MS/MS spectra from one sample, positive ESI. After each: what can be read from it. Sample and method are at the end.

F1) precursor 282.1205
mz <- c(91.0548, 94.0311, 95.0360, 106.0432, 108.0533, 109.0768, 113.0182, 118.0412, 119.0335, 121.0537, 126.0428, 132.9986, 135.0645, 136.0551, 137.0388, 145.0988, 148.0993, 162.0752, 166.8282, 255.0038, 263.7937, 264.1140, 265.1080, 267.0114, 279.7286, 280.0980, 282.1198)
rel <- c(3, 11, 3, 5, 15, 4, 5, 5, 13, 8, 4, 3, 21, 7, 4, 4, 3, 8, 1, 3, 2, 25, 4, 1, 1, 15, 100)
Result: Tentative composition C11H16N5O4+. A better scan would help confirm this. Eluted at 3.6 min.

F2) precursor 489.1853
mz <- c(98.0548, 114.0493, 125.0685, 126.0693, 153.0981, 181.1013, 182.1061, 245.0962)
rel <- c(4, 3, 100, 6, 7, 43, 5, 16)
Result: Tentative composition C20H33N4O6S2+. Eluted at 3.7 min.

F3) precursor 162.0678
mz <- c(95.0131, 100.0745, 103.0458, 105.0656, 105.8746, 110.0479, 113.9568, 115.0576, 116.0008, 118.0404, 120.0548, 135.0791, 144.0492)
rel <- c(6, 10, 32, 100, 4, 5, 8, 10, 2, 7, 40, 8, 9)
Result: Low-mass fragments fit 95.0131 C5H3O2+. Eluted at 4.0 min.

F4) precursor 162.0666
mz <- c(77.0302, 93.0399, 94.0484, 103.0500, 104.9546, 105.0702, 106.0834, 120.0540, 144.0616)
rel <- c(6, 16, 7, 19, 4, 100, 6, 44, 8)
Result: Tentative composition C8H8N3O+. This spectrum alone may not be enough to confirm it. Much of the strong signal is not assigned to this ion. Eluted at 4.0 min.

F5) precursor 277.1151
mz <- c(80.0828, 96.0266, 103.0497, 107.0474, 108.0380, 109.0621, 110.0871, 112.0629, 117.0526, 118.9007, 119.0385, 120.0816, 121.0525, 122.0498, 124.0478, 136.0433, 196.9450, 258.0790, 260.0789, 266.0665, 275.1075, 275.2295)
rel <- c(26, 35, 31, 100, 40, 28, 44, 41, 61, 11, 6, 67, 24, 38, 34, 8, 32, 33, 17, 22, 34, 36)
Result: Low-mass fragments fit 120.0816 C8H10N+, 103.0497 C3H7N2O2+. Eluted at 4.1 min.

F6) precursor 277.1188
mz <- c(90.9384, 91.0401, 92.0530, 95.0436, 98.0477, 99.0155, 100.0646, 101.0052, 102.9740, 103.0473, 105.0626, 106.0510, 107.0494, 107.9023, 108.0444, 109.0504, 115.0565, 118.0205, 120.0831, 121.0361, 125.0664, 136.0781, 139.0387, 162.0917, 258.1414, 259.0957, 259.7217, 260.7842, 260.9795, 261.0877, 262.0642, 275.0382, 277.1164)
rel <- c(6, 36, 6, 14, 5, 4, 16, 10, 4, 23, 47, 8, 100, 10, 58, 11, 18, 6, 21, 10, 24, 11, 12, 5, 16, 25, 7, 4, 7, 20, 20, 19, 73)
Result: Likely formula C14H16N2O4 ([M+H]+, ion C14H17N2O4+). Eluted at 4.2 min.

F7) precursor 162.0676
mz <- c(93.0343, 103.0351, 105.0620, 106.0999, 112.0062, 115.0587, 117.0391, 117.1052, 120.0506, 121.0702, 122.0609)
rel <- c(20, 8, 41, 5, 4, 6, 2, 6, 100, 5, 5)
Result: Tentative composition C8H8N3O+. A better scan would help confirm this. Much of the strong signal is not assigned to this ion. Eluted at 4.2 min.

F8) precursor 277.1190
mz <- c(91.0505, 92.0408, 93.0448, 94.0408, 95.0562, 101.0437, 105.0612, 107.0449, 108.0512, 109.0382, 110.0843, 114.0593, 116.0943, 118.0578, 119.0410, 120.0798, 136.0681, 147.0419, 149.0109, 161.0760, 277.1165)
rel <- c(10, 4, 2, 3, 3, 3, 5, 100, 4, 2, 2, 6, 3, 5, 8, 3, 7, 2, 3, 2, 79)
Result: Main product ions: 107.0449 C2H7N2O3+, 91.0505 C2H7N2O2+. Likely formula C14H16N2O4 ([M+H]+, ion C14H17N2O4+). Eluted at 4.3 min.

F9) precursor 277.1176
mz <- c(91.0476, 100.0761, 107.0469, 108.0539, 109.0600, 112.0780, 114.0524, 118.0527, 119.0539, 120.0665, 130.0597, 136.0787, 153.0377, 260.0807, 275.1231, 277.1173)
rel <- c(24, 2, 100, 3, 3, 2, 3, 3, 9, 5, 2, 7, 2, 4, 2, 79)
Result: Likely formula C14H16N2O4 ([M+H]+, ion C14H17N2O4+). Much of the strong signal is not assigned to this ion. Eluted at 4.3 min.

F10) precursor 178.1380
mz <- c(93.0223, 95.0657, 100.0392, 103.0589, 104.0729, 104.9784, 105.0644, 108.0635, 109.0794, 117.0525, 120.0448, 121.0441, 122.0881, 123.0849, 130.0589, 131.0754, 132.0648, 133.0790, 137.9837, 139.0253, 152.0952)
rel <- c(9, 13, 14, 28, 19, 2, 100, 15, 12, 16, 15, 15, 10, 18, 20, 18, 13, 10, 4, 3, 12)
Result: Unknown. Eluted at 4.4 min.

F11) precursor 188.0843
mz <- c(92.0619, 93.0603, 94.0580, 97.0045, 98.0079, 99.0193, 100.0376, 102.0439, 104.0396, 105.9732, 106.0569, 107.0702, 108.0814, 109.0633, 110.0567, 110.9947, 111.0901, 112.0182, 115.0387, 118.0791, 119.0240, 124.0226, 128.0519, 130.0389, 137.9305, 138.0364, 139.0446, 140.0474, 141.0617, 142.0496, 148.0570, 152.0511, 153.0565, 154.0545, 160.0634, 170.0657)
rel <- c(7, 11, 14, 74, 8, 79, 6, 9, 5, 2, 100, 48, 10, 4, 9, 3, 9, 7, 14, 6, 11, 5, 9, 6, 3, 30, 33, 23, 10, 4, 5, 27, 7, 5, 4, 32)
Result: Low-mass fragments fit 108.0814 C7H10N+. Eluted at 4.6 min.

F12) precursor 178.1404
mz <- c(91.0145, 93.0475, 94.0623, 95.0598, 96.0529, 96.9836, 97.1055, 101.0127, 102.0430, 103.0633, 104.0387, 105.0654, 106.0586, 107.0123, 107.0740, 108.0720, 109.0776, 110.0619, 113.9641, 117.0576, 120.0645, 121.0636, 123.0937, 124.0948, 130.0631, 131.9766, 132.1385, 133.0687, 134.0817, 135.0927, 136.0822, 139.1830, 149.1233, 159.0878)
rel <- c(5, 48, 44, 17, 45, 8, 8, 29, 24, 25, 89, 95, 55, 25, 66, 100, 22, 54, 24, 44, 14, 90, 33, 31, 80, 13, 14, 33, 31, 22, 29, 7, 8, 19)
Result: Low-mass fragments fit 105.0654 C3H9N2O2+. Eluted at 4.7 min.

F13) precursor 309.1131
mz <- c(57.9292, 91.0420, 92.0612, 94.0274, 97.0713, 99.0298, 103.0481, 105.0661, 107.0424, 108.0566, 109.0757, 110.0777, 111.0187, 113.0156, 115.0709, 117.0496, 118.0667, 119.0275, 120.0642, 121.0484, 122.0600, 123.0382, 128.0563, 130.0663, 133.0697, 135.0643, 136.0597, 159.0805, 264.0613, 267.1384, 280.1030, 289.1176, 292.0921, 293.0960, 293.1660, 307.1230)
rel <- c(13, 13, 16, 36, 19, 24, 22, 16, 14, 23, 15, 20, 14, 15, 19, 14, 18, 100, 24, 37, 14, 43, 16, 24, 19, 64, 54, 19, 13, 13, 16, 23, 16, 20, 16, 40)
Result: Low-mass fragments fit 130.0663 C9H8N+, 111.0187 C4H3N2O2+, 109.0757 C6H9N2+. Eluted at 5.0 min.

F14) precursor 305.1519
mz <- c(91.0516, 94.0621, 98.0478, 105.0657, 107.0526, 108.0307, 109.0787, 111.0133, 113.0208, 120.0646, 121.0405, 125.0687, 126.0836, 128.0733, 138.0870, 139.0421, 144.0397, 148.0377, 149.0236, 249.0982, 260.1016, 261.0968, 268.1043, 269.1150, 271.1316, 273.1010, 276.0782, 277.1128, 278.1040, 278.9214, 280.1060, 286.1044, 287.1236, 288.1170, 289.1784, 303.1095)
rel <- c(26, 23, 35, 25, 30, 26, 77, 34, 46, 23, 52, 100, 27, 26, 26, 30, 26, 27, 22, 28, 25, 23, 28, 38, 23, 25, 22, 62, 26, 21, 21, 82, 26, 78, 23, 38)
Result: Low-mass fragments fit 120.0646 C4H10NO3+, 105.0657 C3H9N2O2+. Eluted at 5.0 min.

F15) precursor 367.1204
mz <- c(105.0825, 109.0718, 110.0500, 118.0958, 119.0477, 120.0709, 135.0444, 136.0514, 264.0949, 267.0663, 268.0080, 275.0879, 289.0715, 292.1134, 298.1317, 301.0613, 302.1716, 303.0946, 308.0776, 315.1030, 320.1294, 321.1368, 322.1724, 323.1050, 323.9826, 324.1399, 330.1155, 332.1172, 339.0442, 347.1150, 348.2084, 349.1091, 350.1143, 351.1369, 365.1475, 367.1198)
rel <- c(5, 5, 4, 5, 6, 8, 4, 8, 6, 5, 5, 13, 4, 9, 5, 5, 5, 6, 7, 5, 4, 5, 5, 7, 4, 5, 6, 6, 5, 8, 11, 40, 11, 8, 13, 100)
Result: Neutral losses: H2O to 349.1091, HF to 347.1150. Eluted at 5.0 min.

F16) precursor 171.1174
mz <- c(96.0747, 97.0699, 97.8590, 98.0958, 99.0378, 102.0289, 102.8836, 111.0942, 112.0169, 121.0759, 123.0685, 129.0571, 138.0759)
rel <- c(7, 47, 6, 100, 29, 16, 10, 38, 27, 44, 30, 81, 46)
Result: Not annotated. Eluted at 5.0 min.

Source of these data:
Organism: Niallia circulans
MS platform: micrOTOF-Q II
Preparation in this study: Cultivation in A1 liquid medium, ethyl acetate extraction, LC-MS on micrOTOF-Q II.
Extract: ethyl acetate
Medium: A1 liquid medium
Material: culture extract
Data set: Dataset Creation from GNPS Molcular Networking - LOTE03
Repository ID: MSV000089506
